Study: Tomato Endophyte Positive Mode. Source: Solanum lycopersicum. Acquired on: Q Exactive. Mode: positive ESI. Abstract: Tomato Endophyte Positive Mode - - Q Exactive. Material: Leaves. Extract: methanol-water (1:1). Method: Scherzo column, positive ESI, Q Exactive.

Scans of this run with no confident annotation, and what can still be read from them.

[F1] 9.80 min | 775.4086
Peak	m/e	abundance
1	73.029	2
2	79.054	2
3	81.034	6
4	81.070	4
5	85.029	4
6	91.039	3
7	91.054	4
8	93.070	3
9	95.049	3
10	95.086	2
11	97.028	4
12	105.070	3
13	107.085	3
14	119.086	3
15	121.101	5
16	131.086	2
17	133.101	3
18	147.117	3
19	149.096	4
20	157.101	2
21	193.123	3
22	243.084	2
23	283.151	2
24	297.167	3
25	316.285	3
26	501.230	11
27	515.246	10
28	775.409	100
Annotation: Fragments with one fitting formula: 157.101 C12H13+, 149.096 C10H13O+, 147.117 C11H15+, 133.101 C10H13+, 131.086 C10H11+, 121.101 C9H13+, 119.086 C9H11+, 107.085 C8H11+, 105.070 C8H9+, 97.028 C5H5O2+, 95.086 C7H11+, 95.049 C6H7O+, 93.070 C7H9+, 91.054 C7H7+, 91.039 C3H7O3+, 85.029 C4H5O2+, 81.070 C6H9+, 81.034 C5H5O+, 79.054 C6H7+, 73.029 C3H5O2+.

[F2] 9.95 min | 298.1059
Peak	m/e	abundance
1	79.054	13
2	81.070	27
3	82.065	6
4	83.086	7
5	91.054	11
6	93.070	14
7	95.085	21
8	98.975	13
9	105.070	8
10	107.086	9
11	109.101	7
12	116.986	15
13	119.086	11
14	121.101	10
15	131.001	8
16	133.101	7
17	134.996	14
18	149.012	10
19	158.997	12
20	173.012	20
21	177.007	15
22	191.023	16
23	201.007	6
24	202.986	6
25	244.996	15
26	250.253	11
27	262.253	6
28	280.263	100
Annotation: Fragments with one fitting formula: 133.101 C10H13+, 121.101 C9H13+, 119.086 C9H11+, 109.101 C8H13+, 107.086 C8H11+, 105.070 C8H9+, 95.085 C7H11+, 93.070 C7H9+, 91.054 C7H7+, 83.086 C6H11+, 82.065 C5H8N+, 81.070 C6H9+, 79.054 C6H7+.

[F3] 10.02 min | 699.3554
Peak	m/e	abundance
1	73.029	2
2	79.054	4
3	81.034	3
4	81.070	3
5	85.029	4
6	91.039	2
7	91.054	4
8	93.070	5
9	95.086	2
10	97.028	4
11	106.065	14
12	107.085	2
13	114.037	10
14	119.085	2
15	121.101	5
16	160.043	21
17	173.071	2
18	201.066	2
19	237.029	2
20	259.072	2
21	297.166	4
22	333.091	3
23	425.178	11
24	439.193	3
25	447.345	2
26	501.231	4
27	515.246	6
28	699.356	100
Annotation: Fragments with one fitting formula: 121.101 C9H13+, 119.085 C9H11+, 107.085 C8H11+, 106.065 C7H8N+, 97.028 C5H5O2+, 95.086 C7H11+, 93.070 C7H9+, 91.054 C7H7+, 91.039 C3H7O3+, 85.029 C4H5O2+, 81.070 C6H9+, 81.034 C5H5O+, 79.054 C6H7+, 73.029 C3H5O2+.

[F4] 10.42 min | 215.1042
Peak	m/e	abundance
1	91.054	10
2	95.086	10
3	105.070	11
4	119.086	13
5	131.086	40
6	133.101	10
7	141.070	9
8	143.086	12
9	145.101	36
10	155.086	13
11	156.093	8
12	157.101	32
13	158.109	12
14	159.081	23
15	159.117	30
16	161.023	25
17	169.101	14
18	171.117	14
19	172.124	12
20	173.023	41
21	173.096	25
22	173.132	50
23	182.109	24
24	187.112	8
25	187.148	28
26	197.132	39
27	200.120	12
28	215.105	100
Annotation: Composition C12H16NaO2+; not identified further. Another ion of the same compound would help confirm this. (p = 0.98).
Peaks:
91.054 C7H7+
95.086 C7H11+
105.070 C8H9+
119.086 C9H11+ (C3H5NaO2 lost)
131.086 C10H11+ (C2H5NaO2 lost)
133.101 C10H13+ (C2H3NaO2 lost)
141.070 C11H9+ (CH7NaO2 lost)
143.086 C11H11+ (CH5NaO2 lost)
145.101 C11H13+ (CH3NaO2 lost)
155.086 C12H11+ (H5NaO2 lost)
156.093 C12H12+•
157.101 C12H13+ (H3NaO2 lost)
158.109 C12H14+•
159.081 C11H11O+ (CH5NaO lost)
173.096 C12H13O+ (H3NaO lost)
215.105 C12H16NaO2+ (precursor)

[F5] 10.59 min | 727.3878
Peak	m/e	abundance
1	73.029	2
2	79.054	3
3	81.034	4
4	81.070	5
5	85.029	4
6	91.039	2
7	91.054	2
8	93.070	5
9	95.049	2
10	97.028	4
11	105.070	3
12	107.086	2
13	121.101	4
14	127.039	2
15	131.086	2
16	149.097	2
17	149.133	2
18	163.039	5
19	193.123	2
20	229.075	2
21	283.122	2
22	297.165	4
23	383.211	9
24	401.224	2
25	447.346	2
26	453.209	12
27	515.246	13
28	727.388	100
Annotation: Fragments with one fitting formula: 149.133 C11H17+, 149.097 C10H13O+, 131.086 C10H11+, 127.039 C6H7O3+, 121.101 C9H13+, 107.086 C8H11+, 105.070 C8H9+, 97.028 C5H5O2+, 95.049 C6H7O+, 93.070 C7H9+, 91.054 C7H7+, 91.039 C3H7O3+, 85.029 C4H5O2+, 81.070 C6H9+, 81.034 C5H5O+, 79.054 C6H7+, 73.029 C3H5O2+.

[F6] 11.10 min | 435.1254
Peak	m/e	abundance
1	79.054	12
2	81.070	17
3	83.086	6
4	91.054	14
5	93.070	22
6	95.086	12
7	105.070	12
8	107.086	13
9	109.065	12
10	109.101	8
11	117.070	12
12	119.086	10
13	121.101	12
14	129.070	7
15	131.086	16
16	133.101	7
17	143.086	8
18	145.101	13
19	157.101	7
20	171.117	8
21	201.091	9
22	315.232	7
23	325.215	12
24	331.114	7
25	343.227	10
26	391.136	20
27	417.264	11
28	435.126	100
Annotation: Ion C21H30Cl3O3+, likely [M+H]+ of C21H29Cl3O3; structure open. (p = 0.88).
Peaks:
79.054 C6H7+
81.070 C6H9+
83.086 C6H11+
91.054 C7H7+
93.070 C7H9+
95.086 C7H11+
105.070 C8H9+
107.086 C8H11+
109.065 C7H9O+
109.101 C8H13+
117.070 C9H9+
119.086 C9H11+
121.101 C9H13+
129.070 C10H9+
131.086 C10H11+
133.101 C10H13+
143.086 C11H11+
145.101 C11H13+
157.101 C12H13+
171.117 C13H15+
201.091 C13H13O2+
391.136 C20H30Cl3O+ (CO2 lost)
435.126 C21H30Cl3O3+ (precursor)
Chance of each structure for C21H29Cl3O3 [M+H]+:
Cloxotestosterone, CC12CCC(=O)C=C1CCC1C2CCC2(C)C(OC(O)C(Cl)(Cl)Cl)CCC12 0.46
CCC12CCC3C4CCC(=O)C=C4CCC3C1CCC2OC(O)C(Cl)(Cl)Cl 0.05
other 0.49

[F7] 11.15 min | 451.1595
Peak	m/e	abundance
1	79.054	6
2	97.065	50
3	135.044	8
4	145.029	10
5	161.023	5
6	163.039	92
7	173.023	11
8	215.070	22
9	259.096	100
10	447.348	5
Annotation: Ion formula probably C22H27O10+. (p = 0.82).
Peaks:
79.054 C6H7+
97.065 C6H9O+
135.044 C8H7O2+
145.029 C9H5O2+
161.023 C9H5O3+
163.039 C9H7O3+
215.070 C13H11O3+
259.096 C15H15O4+

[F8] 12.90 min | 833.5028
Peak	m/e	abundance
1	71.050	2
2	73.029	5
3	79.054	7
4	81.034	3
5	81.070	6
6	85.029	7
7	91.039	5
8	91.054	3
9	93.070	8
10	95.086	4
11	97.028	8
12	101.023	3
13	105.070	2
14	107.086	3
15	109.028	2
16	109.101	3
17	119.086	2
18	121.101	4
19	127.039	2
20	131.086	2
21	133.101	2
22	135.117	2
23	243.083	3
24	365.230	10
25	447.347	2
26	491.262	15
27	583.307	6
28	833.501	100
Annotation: Fragments with one fitting formula: 135.117 C10H15+, 133.101 C10H13+, 131.086 C10H11+, 127.039 C6H7O3+, 121.101 C9H13+, 119.086 C9H11+, 109.101 C8H13+, 109.028 C6H5O2+, 107.086 C8H11+, 105.070 C8H9+, 101.023 C4H5O3+, 97.028 C5H5O2+, 95.086 C7H11+, 93.070 C7H9+, 91.054 C7H7+, 91.039 C3H7O3+, 85.029 C4H5O2+, 81.070 C6H9+, 81.034 C5H5O+, 79.054 C6H7+, 73.029 C3H5O2+, 71.050 C4H7O+.

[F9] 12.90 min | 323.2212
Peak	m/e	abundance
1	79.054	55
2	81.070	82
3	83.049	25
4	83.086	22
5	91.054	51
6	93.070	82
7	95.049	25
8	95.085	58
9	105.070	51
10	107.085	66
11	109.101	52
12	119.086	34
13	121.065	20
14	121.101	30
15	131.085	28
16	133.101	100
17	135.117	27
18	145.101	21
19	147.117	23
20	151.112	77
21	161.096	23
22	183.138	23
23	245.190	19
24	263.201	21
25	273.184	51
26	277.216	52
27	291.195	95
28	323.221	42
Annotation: Tentatively the lipid FA 18:4;O2 methyl ester (C19H30O4, [M+H]+). (p = 0.51).
Peaks:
79.054 C6H7+
81.070 C6H9+
83.049 C5H7O+
83.086 C6H11+
91.054 C7H7+
93.070 C7H9+
95.049 C6H7O+
95.085 C7H11+
105.070 C8H9+
107.085 C8H11+
109.101 C8H13+
119.086 C9H11+
121.065 C8H9O+
121.101 C9H13+
131.085 C10H11+
133.101 C10H13+
135.117 C10H15+
145.101 C11H13+
147.117 C11H15+
151.112 C10H15O+
161.096 C11H13O+
183.138 C11H19O2+
245.190 C17H25O+ (C2H6O3 lost)
263.201 C17H27O2+ (C2H4O2 lost)
273.184 C18H25O2+ (CH6O2 lost)
277.216 C18H29O2+ (CH2O2 lost)
291.195 C18H27O3+ (CH4O lost)
323.221 C19H31O4+ (precursor)

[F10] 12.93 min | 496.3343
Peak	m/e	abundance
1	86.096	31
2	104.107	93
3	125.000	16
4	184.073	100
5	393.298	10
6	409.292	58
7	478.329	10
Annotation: Fragments with one fitting formula: 104.107 C5H14NO+, 86.096 C5H12N+.

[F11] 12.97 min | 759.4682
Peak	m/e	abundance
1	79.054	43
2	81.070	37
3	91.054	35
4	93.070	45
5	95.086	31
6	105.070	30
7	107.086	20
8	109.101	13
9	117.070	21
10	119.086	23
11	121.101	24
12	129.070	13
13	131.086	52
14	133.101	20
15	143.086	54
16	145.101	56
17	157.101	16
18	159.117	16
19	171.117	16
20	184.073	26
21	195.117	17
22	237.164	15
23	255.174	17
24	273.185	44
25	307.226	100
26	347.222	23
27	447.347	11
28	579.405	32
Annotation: Ion formula probably C43H67O11+. (p = 0.55).
Peaks:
79.054 C6H7+
81.070 C6H9+
91.054 C7H7+
93.070 C7H9+
95.086 C7H11+
105.070 C8H9+
107.086 C8H11+
109.101 C8H13+
117.070 C9H9+
119.086 C9H11+
121.101 C9H13+
129.070 C10H9+
131.086 C10H11+
133.101 C10H13+
143.086 C11H11+
145.101 C11H13+
157.101 C12H13+
159.117 C12H15+
171.117 C13H15+
184.073 C9H12O4+•
195.117 C15H15+
237.164 C18H21+
255.174 C18H23O+
273.185 C18H25O2+
307.226 C19H31O3+
347.222 C21H31O4+
447.347 C28H47O4+
579.405 C37H55O5+

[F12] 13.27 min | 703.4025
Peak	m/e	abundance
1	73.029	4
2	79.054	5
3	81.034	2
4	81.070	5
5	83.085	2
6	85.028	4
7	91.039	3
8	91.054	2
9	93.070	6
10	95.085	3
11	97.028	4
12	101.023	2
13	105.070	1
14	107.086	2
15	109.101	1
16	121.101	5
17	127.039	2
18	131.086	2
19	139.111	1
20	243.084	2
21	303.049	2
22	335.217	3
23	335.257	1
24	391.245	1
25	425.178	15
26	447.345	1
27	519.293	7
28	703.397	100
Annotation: Fragments with one fitting formula: 131.086 C10H11+, 127.039 C6H7O3+, 121.101 C9H13+, 109.101 C8H13+, 107.086 C8H11+, 105.070 C8H9+, 101.023 C4H5O3+, 97.028 C5H5O2+, 95.085 C7H11+, 93.070 C7H9+, 91.054 C7H7+, 91.039 C3H7O3+, 85.028 C4H5O2+, 83.085 C6H11+, 81.070 C6H9+, 81.034 C5H5O+, 79.054 C6H7+, 73.029 C3H5O2+. Formula candidates: C37H60NaO11+ 0.15.

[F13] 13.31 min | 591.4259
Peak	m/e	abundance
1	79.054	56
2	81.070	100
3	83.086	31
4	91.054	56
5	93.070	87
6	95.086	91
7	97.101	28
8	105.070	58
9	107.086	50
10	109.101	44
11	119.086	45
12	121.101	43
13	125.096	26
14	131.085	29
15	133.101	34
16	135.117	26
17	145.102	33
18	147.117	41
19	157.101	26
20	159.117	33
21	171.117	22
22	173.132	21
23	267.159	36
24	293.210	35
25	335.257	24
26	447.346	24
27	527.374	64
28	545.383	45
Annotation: Ion formula probably C35H59O7+. (p = 0.86).
Peaks:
79.054 C6H7+
81.070 C6H9+
83.086 C6H11+
91.054 C7H7+
93.070 C7H9+
95.086 C7H11+
97.101 C7H13+
105.070 C8H9+
107.086 C8H11+
109.101 C8H13+
119.086 C9H11+
121.101 C9H13+
125.096 C8H13O+
131.085 C10H11+
133.101 C10H13+
135.117 C10H15+
145.102 C11H13+
147.117 C11H15+
157.101 C12H13+
159.117 C12H15+
171.117 C13H15+
173.132 C13H17+
267.159 C15H23O4+
293.210 C18H29O3+
335.257 C21H35O3+
447.346 C28H47O4+
527.374 C33H51O5+ (C2H8O2 lost)
545.383 C33H53O6+ (C2H6O lost)

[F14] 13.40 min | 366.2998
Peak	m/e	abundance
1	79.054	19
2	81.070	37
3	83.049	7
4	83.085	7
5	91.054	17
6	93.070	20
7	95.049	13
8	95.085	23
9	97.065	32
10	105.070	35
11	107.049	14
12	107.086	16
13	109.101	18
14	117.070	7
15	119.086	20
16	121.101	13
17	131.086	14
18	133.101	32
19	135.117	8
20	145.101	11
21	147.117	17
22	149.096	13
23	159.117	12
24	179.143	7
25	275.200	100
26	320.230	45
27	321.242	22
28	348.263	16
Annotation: Ion formula probably C22H40NO3+. (p = 0.68).
Peaks:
79.054 C6H7+
81.070 C6H9+
83.049 C5H7O+
83.085 C6H11+
91.054 C7H7+
93.070 C7H9+
95.049 C6H7O+
95.085 C7H11+
97.065 C6H9O+
105.070 C8H9+
107.049 C7H7O+
107.086 C8H11+
109.101 C8H13+
117.070 C9H9+
119.086 C9H11+
121.101 C9H13+
131.086 C10H11+
133.101 C10H13+
135.117 C10H15+
145.101 C11H13+
147.117 C11H15+
149.096 C10H13O+
159.117 C12H15+
179.143 C12H19O+
321.242 C20H33O3+ (C2H7N lost)

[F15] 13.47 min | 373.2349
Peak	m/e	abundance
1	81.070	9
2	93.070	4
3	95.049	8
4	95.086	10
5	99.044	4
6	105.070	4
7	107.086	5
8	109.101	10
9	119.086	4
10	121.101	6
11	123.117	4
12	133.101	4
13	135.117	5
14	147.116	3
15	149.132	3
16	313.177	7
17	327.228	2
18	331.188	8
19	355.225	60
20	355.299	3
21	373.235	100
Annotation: Ion C21H34NaO4+, likely [M+Na]+ of C21H34O4; structure open. (p = 0.76).
Peaks:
81.070 C6H9+
93.070 C7H9+
95.049 C6H7O+
95.086 C7H11+
99.044 C5H7O2+
105.070 C8H9+
107.086 C8H11+
109.101 C8H13+
119.086 C9H11+
121.101 C9H13+
123.117 C9H15+
133.101 C10H13+
135.117 C10H15+
147.116 C11H15+
149.132 C11H17+
313.177 C18H26NaO3+ (C3H8O lost)
327.228 C20H32NaO2+ (CH2O2 lost)
331.188 C18H28NaO4+ (C3H6 lost)
355.225 C21H32NaO3+ (H2O lost)
373.235 C21H34NaO4+ (precursor)
